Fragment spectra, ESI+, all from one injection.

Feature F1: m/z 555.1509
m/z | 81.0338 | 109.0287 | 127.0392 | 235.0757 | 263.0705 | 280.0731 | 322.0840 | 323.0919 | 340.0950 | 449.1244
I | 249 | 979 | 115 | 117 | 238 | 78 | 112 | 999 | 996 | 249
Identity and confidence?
Tentative formulas, best first: C28H27O12+ (100% of fragment height). Assuming C28H27O12+: assigned ions: 449.1244 C25H21O8+, 323.0919 C19H15O5+, 263.0705 C17H11O3+, 235.0757 C16H11O2+, 127.0392 C6H7O3+, 109.0287 C6H5O2+, 81.0338 C5H5O+. It comes off at 554 s.

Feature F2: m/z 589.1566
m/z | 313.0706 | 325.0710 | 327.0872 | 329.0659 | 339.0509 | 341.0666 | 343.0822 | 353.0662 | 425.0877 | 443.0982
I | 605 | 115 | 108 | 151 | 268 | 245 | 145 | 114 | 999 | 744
assignment | C17H13O6+ | C18H13O6+ | C18H15O6+ | C17H13O7+ | C18H11O7+ | C18H13O7+ | C18H15O7+ | C19H13O7+ | C22H17O9+ | C22H19O10+
Which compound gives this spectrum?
C28H29O14+; most likely C28H28O14 as [M+H]+. No structure assigned. Likely class: Flavonoids. Confidence 0.76. It comes off at 559 s.

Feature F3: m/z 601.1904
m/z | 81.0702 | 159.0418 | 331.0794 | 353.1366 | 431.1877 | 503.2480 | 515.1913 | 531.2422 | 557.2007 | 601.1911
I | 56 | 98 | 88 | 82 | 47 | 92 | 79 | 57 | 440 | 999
assignment | C6H9+ | C8H8NaO2+ | C15H16NaO7+ | C19H22NaO5+ | - | - | - | - | C27H34NaO11+ | C28H34NaO13+ (precursor)
What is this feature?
C28H34NaO13+; most likely C28H34O13 as [M+Na]+. No structure assigned. Confidence 0.84. It comes off at 565 s.

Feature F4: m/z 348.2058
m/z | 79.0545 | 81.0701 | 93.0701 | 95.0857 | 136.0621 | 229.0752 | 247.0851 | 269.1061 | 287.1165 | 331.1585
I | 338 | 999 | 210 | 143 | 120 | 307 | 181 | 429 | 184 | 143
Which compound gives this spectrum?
Low-mass fragments fit 136.0621 C5H6N5+, 95.0857 C7H11+, 93.0701 C7H9+, 81.0701 C6H9+, 79.0545 C6H7+. It comes off at 583 s.

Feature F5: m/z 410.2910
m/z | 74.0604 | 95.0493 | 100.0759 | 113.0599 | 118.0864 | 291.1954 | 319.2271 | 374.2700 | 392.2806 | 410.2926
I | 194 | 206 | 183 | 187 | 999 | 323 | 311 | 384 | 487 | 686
assignment | C3H8NO+ | C6H7O+ | C5H10NO+ | C6H9O2+ | C5H12NO2+ | C18H27O3+ | C20H31O3+ | C23H36NO3+ | C23H38NO4+ | C23H40NO5+ (precursor)
Identity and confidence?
Ion formula probably C23H40NO5+. This scan alone may not settle the call. Confidence 0.81. It comes off at 553 s.

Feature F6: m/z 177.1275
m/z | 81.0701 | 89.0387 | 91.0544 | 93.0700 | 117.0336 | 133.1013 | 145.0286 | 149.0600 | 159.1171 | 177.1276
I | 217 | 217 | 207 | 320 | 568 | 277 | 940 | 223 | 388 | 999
assignment | C6H9+ | C7H5+ | C7H7+ | C7H9+ | - | C10H13+ | - | - | C12H15+ | C12H17O+ (precursor)
What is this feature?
Ion formula C12H17O+; adduct and structure open. Confidence 1.00. It comes off at 583 s.

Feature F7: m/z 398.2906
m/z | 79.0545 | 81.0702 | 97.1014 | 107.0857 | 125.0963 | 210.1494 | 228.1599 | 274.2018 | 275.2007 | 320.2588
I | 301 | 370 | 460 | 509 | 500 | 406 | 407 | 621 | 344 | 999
assignment | C6H7+ | C6H9+ | C7H13+ | C8H11+ | C8H13O+ | C12H20NO2+ | C12H22NO3+ | C14H28NO4+ | - | C20H34NO2+
What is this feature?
C22H40NO5+; most likely C22H39NO5 as [M+H]+. No structure assigned. Confidence 0.82. It comes off at 550 s.

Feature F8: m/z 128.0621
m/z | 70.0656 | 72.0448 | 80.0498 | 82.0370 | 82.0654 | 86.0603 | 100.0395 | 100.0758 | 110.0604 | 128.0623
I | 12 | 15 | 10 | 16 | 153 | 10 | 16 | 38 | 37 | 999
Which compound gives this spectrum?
Not annotated. It comes off at 590 s.

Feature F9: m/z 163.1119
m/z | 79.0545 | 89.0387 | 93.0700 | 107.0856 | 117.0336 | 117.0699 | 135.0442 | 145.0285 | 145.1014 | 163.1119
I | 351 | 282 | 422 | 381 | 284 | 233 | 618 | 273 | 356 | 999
assignment | C6H7+ | C7H5+ | C7H9+ | C8H11+ | - | C9H9+ | - | - | C11H13+ | C11H15O+ (precursor)
What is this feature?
Ion formula C11H15O+; adduct and structure open. Confidence 1.00. It comes off at 581 s.

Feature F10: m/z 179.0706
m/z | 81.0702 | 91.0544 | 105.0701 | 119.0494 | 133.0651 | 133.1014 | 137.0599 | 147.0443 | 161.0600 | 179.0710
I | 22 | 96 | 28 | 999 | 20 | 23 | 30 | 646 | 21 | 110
assignment | - | C7H7+ | - | C8H7O+ | - | - | - | C9H7O2+ | - | C10H11O3+ (precursor)
Annotation?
Likely Methyl 4-hydroxycinnamate, COC(=O)C=Cc1ccc(O)cc1 or a close isomer (C10H10O3, [M+H]+). Likely class: Cinnamic acids and derivatives. Confidence 0.73. It comes off at 563 s.
Candidates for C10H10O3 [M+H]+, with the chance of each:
- 0.32 Methyl 4-hydroxycinnamate, COC(=O)C=Cc1ccc(O)cc1
- 0.04 methyl (2E)-3-(3-hydroxyphenyl)acrylate, COC(=O)C=Cc1cccc(O)c1
- 0.64 not listed

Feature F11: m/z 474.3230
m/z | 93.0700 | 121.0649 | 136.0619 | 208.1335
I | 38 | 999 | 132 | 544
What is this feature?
Low-mass fragments fit 136.0619 C5H6N5+, 121.0649 C8H9O+. It comes off at 570 s.

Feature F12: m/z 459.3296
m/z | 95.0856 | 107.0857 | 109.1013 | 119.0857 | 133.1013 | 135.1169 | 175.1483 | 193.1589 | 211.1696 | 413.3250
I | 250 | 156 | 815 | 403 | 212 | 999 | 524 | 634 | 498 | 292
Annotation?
Ion formula probably C28H44NO4+. The selected precursor is its M+1 isotope peak. Confidence 0.83. It comes off at 579 s.

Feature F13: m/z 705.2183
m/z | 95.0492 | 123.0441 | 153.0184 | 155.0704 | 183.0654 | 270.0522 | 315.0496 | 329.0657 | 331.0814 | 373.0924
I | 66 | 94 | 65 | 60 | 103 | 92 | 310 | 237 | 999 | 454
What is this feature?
Tentative formulas, best first: C37H37O14+ (100% of fragment height). The first would be C37H36O14 as [M+H]+. Assuming C37H37O14+: assigned ions: 373.0924 C19H17O8+, 331.0814 C17H15O7+, 329.0657 C17H13O7+, 315.0496 C16H11O7+, 183.0654 C9H11O4+, 155.0704 C8H11O3+, 153.0184 C7H5O4+, 123.0441 C7H7O2+, 95.0492 C6H7O+. It comes off at 580 s.

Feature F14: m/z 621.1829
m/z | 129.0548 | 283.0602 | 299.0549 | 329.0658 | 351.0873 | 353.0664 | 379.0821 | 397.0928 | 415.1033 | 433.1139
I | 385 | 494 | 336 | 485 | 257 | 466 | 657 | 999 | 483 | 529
assignment | C6H9O3+ | C16H11O5+ | C16H11O6+ | C17H13O7+ | C20H15O6+ | C19H13O7+ | C21H15O7+ | C21H17O8+ | C21H19O9+ | C21H21O10+
Annotation?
Tentatively CC(=O)OC1C(OC2C(c3c(O)cc4oc(-c5ccc(O)cc5)cc(=O)c4c3O)OC(CO)C(O)C2O)OC(C)C(O)C1O or a related isomer (C29H32O15, [M+H]+). Confidence 0.50. It comes off at 558 s.

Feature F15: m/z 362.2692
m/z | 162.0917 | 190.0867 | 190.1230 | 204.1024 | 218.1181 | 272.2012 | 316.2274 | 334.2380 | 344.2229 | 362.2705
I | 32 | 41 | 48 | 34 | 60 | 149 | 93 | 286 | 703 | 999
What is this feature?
Ion formula C22H36NO3+; adduct and structure open. It comes off at 558 s.

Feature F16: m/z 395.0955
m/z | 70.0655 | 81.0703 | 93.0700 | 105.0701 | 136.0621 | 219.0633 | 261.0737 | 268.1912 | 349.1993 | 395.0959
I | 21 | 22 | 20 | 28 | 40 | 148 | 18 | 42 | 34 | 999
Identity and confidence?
Precursor loses C6H8O6 to 219.0633. Low-mass fragments fit 136.0621 C5H6N5+, 105.0701 C8H9+, 93.0700 C7H9+, 81.0703 C6H9+, 70.0655 C4H8N+. It comes off at 569 s.

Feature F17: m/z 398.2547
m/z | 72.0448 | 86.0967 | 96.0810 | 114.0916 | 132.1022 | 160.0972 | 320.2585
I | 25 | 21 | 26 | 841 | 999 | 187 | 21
assignment | - | - | - | C6H12NO+ | C6H14NO2+ | C7H14NO3+ | -
Which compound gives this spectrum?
Ion formula probably C21H36NO6+. This scan alone may not settle the call. Confidence 0.72. It comes off at 553 s.

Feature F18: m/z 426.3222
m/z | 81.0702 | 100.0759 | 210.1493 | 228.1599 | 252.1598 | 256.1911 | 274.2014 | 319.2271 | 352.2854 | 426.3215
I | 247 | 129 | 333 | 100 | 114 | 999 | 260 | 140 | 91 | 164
assignment | C6H9+ | C5H10NO+ | C12H20NO2+ | C12H22NO3+ | C14H22NO3+ | C14H26NO3+ | C14H28NO4+ | - | C21H38NO3+ | C24H44NO5+ (precursor)
What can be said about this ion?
Ion formula probably C24H44NO5+. Confidence 0.81. It comes off at 566 s.

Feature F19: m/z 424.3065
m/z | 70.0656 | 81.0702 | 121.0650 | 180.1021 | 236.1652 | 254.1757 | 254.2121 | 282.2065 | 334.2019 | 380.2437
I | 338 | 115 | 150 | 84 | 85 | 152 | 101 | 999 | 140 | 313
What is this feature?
Tentative formulas, best first: C24H42NO5+ (95% of fragment height). Assuming C24H42NO5+: fragment formulas: 380.2437 C21H34NO5+, 282.2065 C16H28NO3+, 254.2121 C15H28NO2+, 254.1757 C14H24NO3+, 236.1652 C14H22NO2+, 180.1021 C10H14NO2+, 121.0650 C8H9O+, 81.0702 C6H9+. It comes off at 563 s.

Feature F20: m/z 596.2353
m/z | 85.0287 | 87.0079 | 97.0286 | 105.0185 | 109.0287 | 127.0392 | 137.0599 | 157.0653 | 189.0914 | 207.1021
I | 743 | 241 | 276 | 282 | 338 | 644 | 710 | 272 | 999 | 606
assignment | C4H5O2+ | C3H3O3+ | C5H5O2+ | C3H5O4+ | C6H5O2+ | C6H7O3+ | C8H9O2+ | C11H9O+ | C12H13O2+ | C12H15O3+
Best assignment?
C28H38NO13+; most likely C28H34O13 as [M+NH4]+. No structure assigned. Confidence 0.80. It comes off at 565 s.

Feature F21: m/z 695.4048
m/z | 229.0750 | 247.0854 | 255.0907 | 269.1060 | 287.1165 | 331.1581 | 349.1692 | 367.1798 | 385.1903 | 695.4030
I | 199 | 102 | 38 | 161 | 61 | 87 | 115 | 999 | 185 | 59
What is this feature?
Tentative formulas, best first: C34H65O10P2+ (100% of fragment height). It comes off at 580 s.

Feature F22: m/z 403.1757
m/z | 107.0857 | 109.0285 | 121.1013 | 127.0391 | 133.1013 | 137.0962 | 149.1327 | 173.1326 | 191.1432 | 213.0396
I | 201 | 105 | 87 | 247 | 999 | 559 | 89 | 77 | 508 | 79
assignment | C8H11+ | C6H5O2+ | C9H13+ | C6H7O3+ | C10H13+ | C9H13O+ | C11H17+ | C13H17+ | C13H19O+ | C9H9O6+
Identity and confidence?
C22H27O7+; most likely C22H26O7 as [M+H]+. No structure assigned. Confidence 0.81. It comes off at 575 s.

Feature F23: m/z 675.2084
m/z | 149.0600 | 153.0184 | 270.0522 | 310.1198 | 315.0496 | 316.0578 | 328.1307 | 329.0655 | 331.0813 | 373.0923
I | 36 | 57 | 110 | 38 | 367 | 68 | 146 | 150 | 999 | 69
assignment | - | C7H5O4+ | C15H10O5+• | - | C16H11O7+ | - | C19H20O5+• | C17H13O7+ | C17H15O7+ | C19H17O8+
What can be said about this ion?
Ion formula probably C36H35O13+. Confidence 0.51. It comes off at 571 s.

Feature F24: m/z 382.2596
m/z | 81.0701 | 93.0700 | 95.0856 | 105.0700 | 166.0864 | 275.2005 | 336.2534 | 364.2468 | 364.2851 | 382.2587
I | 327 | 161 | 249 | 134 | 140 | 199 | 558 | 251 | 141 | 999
assignment | C6H9+ | C7H9+ | C7H11+ | C8H9+ | C9H12NO2+ | C18H27O2+ | C20H34NO3+ | - | - | C21H36NO5+ (precursor)
Which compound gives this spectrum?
Ion formula probably C21H36NO5+. Confidence 0.78. It comes off at 570 s.

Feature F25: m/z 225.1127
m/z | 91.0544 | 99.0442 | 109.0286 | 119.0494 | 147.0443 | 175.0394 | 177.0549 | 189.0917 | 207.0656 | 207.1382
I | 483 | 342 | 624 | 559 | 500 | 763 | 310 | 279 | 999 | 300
assignment | C7H7+ | C5H7O2+ | C6H5O2+ | C8H7O+ | C9H7O2+ | - | C10H9O3+ | C12H13O2+ | - | -
What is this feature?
C12H17O4+; most likely C12H16O4 as [M+H]+. No structure assigned. Confidence 0.78. It comes off at 556 s.

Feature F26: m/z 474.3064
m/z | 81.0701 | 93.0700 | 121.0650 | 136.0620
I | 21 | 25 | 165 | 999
assignment | - | - | C8H9O+ | C5H6N5+
Best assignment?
Ion formula probably C25H40N5O4+. Confidence 0.54. It comes off at 556 s.

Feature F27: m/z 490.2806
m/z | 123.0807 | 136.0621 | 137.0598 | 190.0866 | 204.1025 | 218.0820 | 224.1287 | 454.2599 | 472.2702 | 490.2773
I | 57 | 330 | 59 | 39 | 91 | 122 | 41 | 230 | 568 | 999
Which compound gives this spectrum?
Precursor loses H2O to 472.2702, 2 H2O to 454.2599. Low-mass fragments fit 136.0621 C5H6N5+, 123.0807 C8H11O+. Tentative formulas, best first: C28H36N5O3+ (100% of fragment height). It comes off at 563 s.

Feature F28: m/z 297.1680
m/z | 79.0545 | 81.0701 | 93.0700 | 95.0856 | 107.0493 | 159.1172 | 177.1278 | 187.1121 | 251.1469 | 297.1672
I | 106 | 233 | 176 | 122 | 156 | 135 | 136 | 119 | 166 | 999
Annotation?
Low-mass fragments fit 159.1172 C12H15+, 107.0493 C7H7O+, 95.0856 C7H11+, 93.0700 C7H9+, 81.0701 C6H9+, 79.0545 C6H7+. It comes off at 583 s.

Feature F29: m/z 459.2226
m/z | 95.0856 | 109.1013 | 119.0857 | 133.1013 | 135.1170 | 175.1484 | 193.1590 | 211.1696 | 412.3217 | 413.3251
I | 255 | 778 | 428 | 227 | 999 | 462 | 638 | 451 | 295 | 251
assignment | C7H11+ | C8H13+ | C9H11+ | C10H13+ | C10H15+ | C13H19+ | C13H21O+ | C13H23O2+ | - | -
What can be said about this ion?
Tentatively CC1=CC(=O)CC(C)(C)C1CCC(C)OC1OC(COC(=O)CC(=O)O)C(O)C(O)C1O or a related isomer (C22H34O10, [M+H]+). Likely class: Fatty Acyls. Confidence 0.52. It comes off at 579 s.
Candidates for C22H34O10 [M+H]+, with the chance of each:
- 0.50 CC1=CC(=O)CC(C)(C)C1CCC(C)OC1OC(COC(=O)CC(=O)O)C(O)C(O)C1O
- 0.50 not listed

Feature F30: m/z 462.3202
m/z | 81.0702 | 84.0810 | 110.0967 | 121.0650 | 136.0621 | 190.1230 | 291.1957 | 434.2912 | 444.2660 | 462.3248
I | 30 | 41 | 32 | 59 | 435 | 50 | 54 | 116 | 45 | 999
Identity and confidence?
Low-mass fragments fit 136.0621 C5H6N5+, 121.0650 C8H9O+, 110.0967 C7H12N+, 84.0810 C5H10N+, 81.0702 C6H9+. It comes off at 560 s.

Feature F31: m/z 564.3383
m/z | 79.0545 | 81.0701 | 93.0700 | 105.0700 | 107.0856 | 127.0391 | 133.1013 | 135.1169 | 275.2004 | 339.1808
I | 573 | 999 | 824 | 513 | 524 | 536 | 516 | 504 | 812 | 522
assignment | C6H7+ | C6H9+ | C7H9+ | C8H9+ | C8H11+ | C6H7O3+ | C10H13+ | C10H15+ | C18H27O2+ | -
What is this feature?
Ion formula probably C27H50NO11+. Confidence 0.59. It comes off at 589 s.

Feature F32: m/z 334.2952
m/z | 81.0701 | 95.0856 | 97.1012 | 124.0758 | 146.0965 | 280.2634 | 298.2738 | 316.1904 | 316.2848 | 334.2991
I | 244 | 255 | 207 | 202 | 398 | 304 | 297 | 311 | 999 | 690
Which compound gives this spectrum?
Precursor loses H2O to 316.2848, 2 H2O to 298.2738, 3 H2O to 280.2634. Low-mass fragments fit 124.0758 C7H10NO+, 97.1012 C7H13+, 95.0856 C7H11+, 81.0701 C6H9+. It comes off at 571 s.

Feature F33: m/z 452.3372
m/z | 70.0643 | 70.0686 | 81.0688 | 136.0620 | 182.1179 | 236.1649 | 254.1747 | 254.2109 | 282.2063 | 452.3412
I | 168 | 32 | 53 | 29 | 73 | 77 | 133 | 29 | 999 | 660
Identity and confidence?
Tentative formulas, best first: C26H46NO5+ (60% of fragment height). Assuming C26H46NO5+: peaks explained: 282.2063 C16H28NO3+, 254.1747 C14H24NO3+, 236.1649 C14H22NO2+, 182.1179 C10H16NO2+, 70.0643 C4H8N+. It comes off at 591 s.

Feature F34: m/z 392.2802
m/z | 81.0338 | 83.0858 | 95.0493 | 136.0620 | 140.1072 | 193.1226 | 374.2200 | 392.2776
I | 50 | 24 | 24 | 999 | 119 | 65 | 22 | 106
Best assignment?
Low-mass fragments fit 140.1072 C8H14NO+, 136.0620 C5H6N5+. It comes off at 566 s.

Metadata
Study organism: Solanum lycopersicum
Acquired on: Q Exactive
Sample metadata: method: Scherzo column, positive ESI, Q Exactive; extract: methanol-water (1:1); material: soil
Project: Tomato Endophyte Positive Mode
Keywords: Tomato, Endophyte
